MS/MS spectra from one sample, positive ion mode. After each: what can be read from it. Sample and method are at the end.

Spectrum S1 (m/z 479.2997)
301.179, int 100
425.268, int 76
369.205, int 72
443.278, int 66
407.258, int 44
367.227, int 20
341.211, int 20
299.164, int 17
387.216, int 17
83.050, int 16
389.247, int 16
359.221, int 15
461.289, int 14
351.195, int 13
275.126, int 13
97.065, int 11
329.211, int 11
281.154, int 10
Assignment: Likely formula C27H42O7 ([M+H]+, ion C27H43O7+). Observed at 269 s.
Chance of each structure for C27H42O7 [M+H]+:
CC(C)(O)CCC(=O)C(C)(O)C1CCC2(O)C3=CC(=O)C4CC(O)C(O)CC4(C)C3CCC12C 0.09
CC(C)(O)CCC(O)C(C)(O)C1CCC2(O)C3=CC(=O)C4CC(O)C(=O)CC4(C)C3CCC12C 0.06
CC(C)(O)CCC(O)C(C)(O)C1CCC2(C)C3=CC(=O)C4CC(O)C(O)CC4(C)C34CCC12O4 0.05
C=C(CC(O)C(O)C1CCC2(O)C3=CC(=O)C4CC(O)C(O)CC4(C)C3CCC12C)C(C)(C)O 0.04
CC1(C)CCC(C(C)(O)C2CCC3(O)C4=CC(=O)C5CC(O)C(O)CC5(C)C4C(O)CC23C)O1 0.04
other 0.72
Peaks:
461.289: C27H41O6+ (loss of H2O)
443.278: C27H39O5+ (loss of 2 H2O)
425.268: C27H37O4+ (loss of 3 H2O)
407.258: C27H35O3+ (loss of H8O4)
389.247: C27H33O2+ (loss of H10O5)
367.227: C24H31O3+
359.221: C22H31O4+
329.211: C21H29O3+
301.179: C19H25O3+
97.065: C6H9O+
83.050: C5H7O+

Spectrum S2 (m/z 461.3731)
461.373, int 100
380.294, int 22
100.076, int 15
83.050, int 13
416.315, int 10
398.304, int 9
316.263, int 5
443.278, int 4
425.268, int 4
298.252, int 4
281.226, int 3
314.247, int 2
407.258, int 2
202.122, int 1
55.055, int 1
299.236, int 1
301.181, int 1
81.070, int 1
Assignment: [M+H]+ of C28H48N2O3; a weak lead is CC=C(C)C(=O)NC1C(O)CC2(C)C(CCC3C2CCC2(C)C3CCC2C(C)N(C)C)C1O or something close to it. Observed at 270 s.
Chance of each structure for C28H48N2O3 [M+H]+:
CC=C(C)C(=O)NC1C(O)CC2(C)C(CCC3C2CCC2(C)C3CCC2C(C)N(C)C)C1O 0.14
other 0.86
Peaks:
461.373: C28H49N2O3+ precursor
416.315: C26H42NO3+ (loss of C2H7N)
398.304: C26H40NO2+ (loss of C2H9NO)
380.294: C26H38NO+ (loss of C2H11NO2)
316.263: C21H34NO+
314.247: C21H32NO+
202.122: C13H16NO+
100.076: C5H10NO+
83.050: C5H7O+
81.070: C6H9+
55.055: C4H7+

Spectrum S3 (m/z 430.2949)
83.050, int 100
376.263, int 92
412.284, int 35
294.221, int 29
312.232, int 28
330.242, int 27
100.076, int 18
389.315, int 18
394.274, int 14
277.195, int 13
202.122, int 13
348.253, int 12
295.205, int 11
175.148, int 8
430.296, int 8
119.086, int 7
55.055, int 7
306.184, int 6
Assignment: Likely formula C26H39NO4 ([M+H]+, ion C26H40NO4+). Observed at 271 s.
Peaks:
430.296: C26H40NO4+ precursor
412.284: C26H38NO3+ (loss of H2O)
394.274: C26H36NO2+ (loss of 2 H2O)
376.263: C26H34NO+ (loss of 3 H2O)
348.253: C21H34NO3+ (loss of C5H6O)
330.242: C21H32NO2+
312.232: C21H30NO+
295.205: C21H27O+
294.221: C21H28N+
202.122: C13H16NO+
175.148: C13H19+
119.086: C9H11+
100.076: C5H10NO+
83.050: C5H7O+
55.055: C4H7+

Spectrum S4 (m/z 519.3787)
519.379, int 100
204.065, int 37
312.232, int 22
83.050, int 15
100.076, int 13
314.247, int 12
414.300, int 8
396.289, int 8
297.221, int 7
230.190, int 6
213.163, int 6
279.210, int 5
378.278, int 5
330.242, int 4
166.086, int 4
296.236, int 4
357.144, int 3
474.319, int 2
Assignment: Likely formula C30H50N2O5 ([M+H]+, ion C30H51N2O5+). Observed at 271 s.
Peaks:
519.379: C30H51N2O5+ precursor
414.300: C26H40NO3+
330.242: C21H32NO2+
314.247: C21H32NO+
312.232: C21H30NO+
297.221: C21H29O+
279.210: C21H27+
230.190: C16H24N+
213.163: C16H21+
204.065: C11H10NO3+
166.086: C9H12NO2+
100.076: C5H10NO+
83.050: C5H7O+

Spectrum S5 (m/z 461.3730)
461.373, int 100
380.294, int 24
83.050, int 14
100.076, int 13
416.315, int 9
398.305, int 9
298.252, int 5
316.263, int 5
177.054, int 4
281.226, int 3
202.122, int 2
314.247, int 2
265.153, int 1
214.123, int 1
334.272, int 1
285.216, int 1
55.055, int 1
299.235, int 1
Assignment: [M+H]+ of C28H48N2O3; a weak lead is CC=C(C)C(=O)NC1C(O)CC2(C)C(CCC3C2CCC2(C)C3CCC2C(C)N(C)C)C1O or something close to it. Observed at 272 s.
Chance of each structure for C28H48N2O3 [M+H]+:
CC=C(C)C(=O)NC1C(O)CC2(C)C(CCC3C2CCC2(C)C3CCC2C(C)N(C)C)C1O 0.14
other 0.86
Peaks:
461.373: C28H49N2O3+ precursor
416.315: C26H42NO3+ (loss of C2H7N)
398.305: C26H40NO2+ (loss of C2H9NO)
380.294: C26H38NO+ (loss of C2H11NO2)
316.263: C21H34NO+
314.247: C21H32NO+
298.252: C21H32N+
214.123: C14H16NO+
202.122: C13H16NO+
177.054: C10H9O3+
100.076: C5H10NO+
83.050: C5H7O+
55.055: C4H7+

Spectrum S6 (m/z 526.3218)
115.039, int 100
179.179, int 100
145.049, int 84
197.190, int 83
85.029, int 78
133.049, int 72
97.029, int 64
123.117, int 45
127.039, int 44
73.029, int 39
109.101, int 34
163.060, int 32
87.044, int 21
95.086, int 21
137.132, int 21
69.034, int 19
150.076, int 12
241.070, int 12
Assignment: [M+NH4]+ of C24H44O11; a weak lead is CC(O)CCC1C(C)CC(OC2OC(COC3OCC(O)(CO)C3O)C(O)C(O)C2O)CC1(C)C or something close to it. Observed at 272 s.
Peaks:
241.070: C11H13O6+
197.190: C13H25O+
179.179: C13H23+
163.060: C6H11O5+
150.076: C5H12NO4+
145.049: C6H9O4+
137.132: C10H17+
133.049: C5H9O4+
127.039: C6H7O3+
123.117: C9H15+
115.039: C5H7O3+
109.101: C8H13+
97.029: C5H5O2+
95.086: C7H11+
87.044: C4H7O2+
85.029: C4H5O2+
73.029: C3H5O2+
69.034: C4H5O+

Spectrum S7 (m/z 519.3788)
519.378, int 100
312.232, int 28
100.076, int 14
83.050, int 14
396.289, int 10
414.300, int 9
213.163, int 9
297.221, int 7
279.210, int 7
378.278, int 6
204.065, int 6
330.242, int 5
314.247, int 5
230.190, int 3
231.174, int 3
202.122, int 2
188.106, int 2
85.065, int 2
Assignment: Likely formula C30H50N2O5 ([M+H]+, ion C30H51N2O5+). Observed at 272 s.
Peaks:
519.378: C30H51N2O5+ precursor
414.300: C26H40NO3+
330.242: C21H32NO2+
314.247: C21H32NO+
312.232: C21H30NO+
297.221: C21H29O+
279.210: C21H27+
231.174: C16H23O+
230.190: C16H24N+
213.163: C16H21+
204.065: C11H10NO3+
202.122: C13H16NO+
188.106: C12H14NO+
100.076: C5H10NO+
85.065: C5H9O+
83.050: C5H7O+

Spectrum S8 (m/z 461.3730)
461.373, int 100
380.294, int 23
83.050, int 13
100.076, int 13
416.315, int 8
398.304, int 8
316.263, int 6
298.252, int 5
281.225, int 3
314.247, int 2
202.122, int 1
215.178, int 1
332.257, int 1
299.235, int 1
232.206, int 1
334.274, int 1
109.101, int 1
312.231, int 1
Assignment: [M+H]+ of C28H48N2O3; a weak lead is CC=C(C)C(=O)NC1C(O)CC2(C)C(CCC3C2CCC2(C)C3CCC2C(C)N(C)C)C1O or something close to it. Observed at 273 s.
Chance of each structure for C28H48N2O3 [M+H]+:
CC=C(C)C(=O)NC1C(O)CC2(C)C(CCC3C2CCC2(C)C3CCC2C(C)N(C)C)C1O 0.14
other 0.86
Peaks:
461.373: C28H49N2O3+ precursor
416.315: C26H42NO3+ (loss of C2H7N)
398.304: C26H40NO2+ (loss of C2H9NO)
380.294: C26H38NO+ (loss of C2H11NO2)
316.263: C21H34NO+
314.247: C21H32NO+
298.252: C21H32N+
232.206: C16H26N+
202.122: C13H16NO+
100.076: C5H10NO+
83.050: C5H7O+

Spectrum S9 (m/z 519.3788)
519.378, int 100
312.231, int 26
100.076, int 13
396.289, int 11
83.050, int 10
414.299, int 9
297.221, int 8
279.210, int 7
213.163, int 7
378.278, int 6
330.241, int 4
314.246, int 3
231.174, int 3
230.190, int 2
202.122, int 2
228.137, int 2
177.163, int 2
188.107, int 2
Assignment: Likely formula C30H50N2O5 ([M+H]+, ion C30H51N2O5+). Observed at 273 s.
Peaks:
519.378: C30H51N2O5+ precursor
414.299: C26H40NO3+
312.231: C21H30NO+
297.221: C21H29O+
279.210: C21H27+
231.174: C16H23O+
230.190: C16H24N+
228.137: C15H18NO+
213.163: C16H21+
202.122: C13H16NO+
188.107: C12H14NO+
177.163: C13H21+
100.076: C5H10NO+
83.050: C5H7O+

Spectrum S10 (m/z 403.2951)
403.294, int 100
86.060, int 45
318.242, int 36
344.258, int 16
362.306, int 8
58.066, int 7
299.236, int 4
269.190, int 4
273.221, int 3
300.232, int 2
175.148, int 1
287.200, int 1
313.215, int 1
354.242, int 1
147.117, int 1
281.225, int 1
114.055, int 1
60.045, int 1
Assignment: Ion formula probably C24H39N2O3+. Observed at 274 s.
Peaks:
403.294: C24H39N2O3+ precursor
344.258: C22H34NO2+ (loss of C2H5NO)
318.242: C20H32NO2+ (loss of C4H7NO)
300.232: C20H30NO+
299.236: C21H31O+
273.221: C19H29O+
269.190: C19H25O+
86.060: C4H8NO+
58.066: C3H8N+

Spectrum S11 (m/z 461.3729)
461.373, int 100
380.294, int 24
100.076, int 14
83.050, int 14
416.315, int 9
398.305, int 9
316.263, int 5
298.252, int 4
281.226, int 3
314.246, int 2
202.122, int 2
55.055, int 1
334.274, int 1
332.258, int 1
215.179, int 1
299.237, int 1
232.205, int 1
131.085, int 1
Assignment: [M+H]+ of C28H48N2O3; a weak lead is CC=C(C)C(=O)NC1C(O)CC2(C)C(CCC3C2CCC2(C)C3CCC2C(C)N(C)C)C1O or something close to it. Likely class: Steroids and steroid derivatives. Observed at 274 s.
Chance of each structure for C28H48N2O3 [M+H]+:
CC=C(C)C(=O)NC1C(O)CC2(C)C(CCC3C2CCC2(C)C3CCC2C(C)N(C)C)C1O 0.14
other 0.86
Peaks:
461.373: C28H49N2O3+ precursor
416.315: C26H42NO3+ (loss of C2H7N)
398.305: C26H40NO2+ (loss of C2H9NO)
380.294: C26H38NO+ (loss of C2H11NO2)
334.274: C21H36NO2+
332.258: C21H34NO2+
316.263: C21H34NO+
299.237: C21H31O+
215.179: C16H23+
202.122: C13H16NO+
100.076: C5H10NO+
83.050: C5H7O+
55.055: C4H7+

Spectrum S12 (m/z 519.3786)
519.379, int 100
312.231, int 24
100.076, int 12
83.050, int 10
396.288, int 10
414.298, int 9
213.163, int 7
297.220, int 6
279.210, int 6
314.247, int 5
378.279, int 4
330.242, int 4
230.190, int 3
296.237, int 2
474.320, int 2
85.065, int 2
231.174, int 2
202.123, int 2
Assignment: Likely formula C30H50N2O5 ([M+H]+, ion C30H51N2O5+). Likely class: Steroids and steroid derivatives. Observed at 274 s.
Peaks:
519.379: C30H51N2O5+ precursor
474.320: C28H44NO5+ (loss of C2H7N)
330.242: C21H32NO2+
314.247: C21H32NO+
312.231: C21H30NO+
297.220: C21H29O+
296.237: C21H30N+
279.210: C21H27+
231.174: C16H23O+
230.190: C16H24N+
213.163: C16H21+
202.123: C13H16NO+
100.076: C5H10NO+
85.065: C5H9O+
83.050: C5H7O+

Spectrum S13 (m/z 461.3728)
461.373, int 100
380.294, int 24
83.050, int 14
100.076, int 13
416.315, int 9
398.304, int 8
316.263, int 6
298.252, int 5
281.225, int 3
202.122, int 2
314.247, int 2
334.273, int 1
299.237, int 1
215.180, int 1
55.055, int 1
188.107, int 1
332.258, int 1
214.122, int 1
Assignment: [M+H]+ of C28H48N2O3; a weak lead is CC=C(C)C(=O)NC1C(O)CC2(C)C(CCC3C2CCC2(C)C3CCC2C(C)N(C)C)C1O or something close to it. Observed at 275 s.
Chance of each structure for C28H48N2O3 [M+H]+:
CC=C(C)C(=O)NC1C(O)CC2(C)C(CCC3C2CCC2(C)C3CCC2C(C)N(C)C)C1O 0.14
other 0.86
Peaks:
461.373: C28H49N2O3+ precursor
416.315: C26H42NO3+ (loss of C2H7N)
398.304: C26H40NO2+ (loss of C2H9NO)
380.294: C26H38NO+ (loss of C2H11NO2)
334.273: C21H36NO2+
316.263: C21H34NO+
314.247: C21H32NO+
299.237: C21H31O+
215.180: C16H23+
202.122: C13H16NO+
100.076: C5H10NO+
83.050: C5H7O+

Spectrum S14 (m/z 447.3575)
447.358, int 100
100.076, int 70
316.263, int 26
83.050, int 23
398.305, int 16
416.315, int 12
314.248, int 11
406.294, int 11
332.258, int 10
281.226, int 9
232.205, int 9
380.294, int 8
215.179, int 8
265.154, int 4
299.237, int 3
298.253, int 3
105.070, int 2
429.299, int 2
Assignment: Likely formula C27H46N2O3 ([M+H]+, ion C27H47N2O3+). Observed at 276 s.
Chance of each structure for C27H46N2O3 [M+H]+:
CNC(C)C1CCC2C3CCC4C(O)C(NC(=O)C=C(C)C)C(O)CC4(C)C3CCC12C (in silico) 0.09
CC=C(C)C(=O)NC1C(O)CC2(C)C(CCC3C4CCC(C(C)NC)C4(C)CCC32)C1O (in silico) 0.04
other 0.87
Peaks:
447.358: C27H47N2O3+ precursor
416.315: C26H42NO3+ (loss of CH5N)
398.305: C26H40NO2+ (loss of CH7NO)
380.294: C26H38NO+ (loss of CH9NO2)
332.258: C21H34NO2+
316.263: C21H34NO+
314.248: C21H32NO+
299.237: C21H31O+
265.154: C14H21N2O3+
232.205: C16H26N+
215.179: C16H23+
100.076: C5H10NO+
83.050: C5H7O+

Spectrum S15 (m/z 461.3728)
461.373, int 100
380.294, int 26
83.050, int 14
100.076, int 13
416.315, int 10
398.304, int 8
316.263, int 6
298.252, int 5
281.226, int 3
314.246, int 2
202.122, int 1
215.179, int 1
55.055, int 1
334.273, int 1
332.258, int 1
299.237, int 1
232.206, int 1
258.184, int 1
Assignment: [M+H]+ of C28H48N2O3; a weak lead is CC=C(C)C(=O)NC1C(O)CC2(C)C(CCC3C2CCC2(C)C3CCC2C(C)N(C)C)C1O or something close to it. Observed at 276 s.
Chance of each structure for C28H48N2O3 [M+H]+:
CC=C(C)C(=O)NC1C(O)CC2(C)C(CCC3C2CCC2(C)C3CCC2C(C)N(C)C)C1O 0.14
other 0.86
Peaks:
461.373: C28H49N2O3+ precursor
416.315: C26H42NO3+ (loss of C2H7N)
380.294: C26H38NO+ (loss of C2H11NO2)
332.258: C21H34NO2+
316.263: C21H34NO+
299.237: C21H31O+
298.252: C21H32N+
215.179: C16H23+
202.122: C13H16NO+
100.076: C5H10NO+
83.050: C5H7O+
55.055: C4H7+

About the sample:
Organism: Sarcococca ruscifolia
Instrument: Orbitrap Fusion
Study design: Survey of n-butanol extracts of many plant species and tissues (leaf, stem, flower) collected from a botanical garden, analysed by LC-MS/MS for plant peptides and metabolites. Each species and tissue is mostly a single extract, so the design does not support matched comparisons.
Setting: botanical garden, adult live plants
Material: stem
Dataset: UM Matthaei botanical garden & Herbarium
Keywords: Plant peptides
Repository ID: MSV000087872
